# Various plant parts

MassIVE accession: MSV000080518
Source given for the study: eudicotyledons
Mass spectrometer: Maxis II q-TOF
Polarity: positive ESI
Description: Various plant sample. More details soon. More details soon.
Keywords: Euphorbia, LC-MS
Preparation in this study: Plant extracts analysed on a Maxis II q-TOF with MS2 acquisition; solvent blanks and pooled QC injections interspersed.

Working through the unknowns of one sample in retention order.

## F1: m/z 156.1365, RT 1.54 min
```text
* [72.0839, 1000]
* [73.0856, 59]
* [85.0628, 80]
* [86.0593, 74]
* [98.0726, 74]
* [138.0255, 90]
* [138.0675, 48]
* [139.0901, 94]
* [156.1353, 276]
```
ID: Best ion formula, uncertain: C9H18NO+. Some main peaks are unassigned, so the spectrum may be mixed.

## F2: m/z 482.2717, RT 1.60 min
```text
* [187.1105, 460] [C13H15O+]
* [215.1419, 439] [C15H19O+]
* [225.1267, 487] [C16H17O+]
* [229.1596, 298] [C16H21O+]
* [243.1375, 305] [C16H19O2+]
* [267.1726, 717]
* [285.1823, 900] [C19H25O2+]
* [295.1667, 521]
* [313.1779, 1000]
* [433.2222, 480] [C24H33O7+]
```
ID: C25H40NO8+; most likely C25H36O8 as [M+NH4]+. No structure assigned. Confidence 0.97.

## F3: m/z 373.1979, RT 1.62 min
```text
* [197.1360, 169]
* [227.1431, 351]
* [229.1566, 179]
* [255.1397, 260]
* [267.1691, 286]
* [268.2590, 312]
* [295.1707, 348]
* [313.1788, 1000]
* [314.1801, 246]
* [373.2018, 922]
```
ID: Mass differences fit C2H4O2 to 313.1788. No formula scored well. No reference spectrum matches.
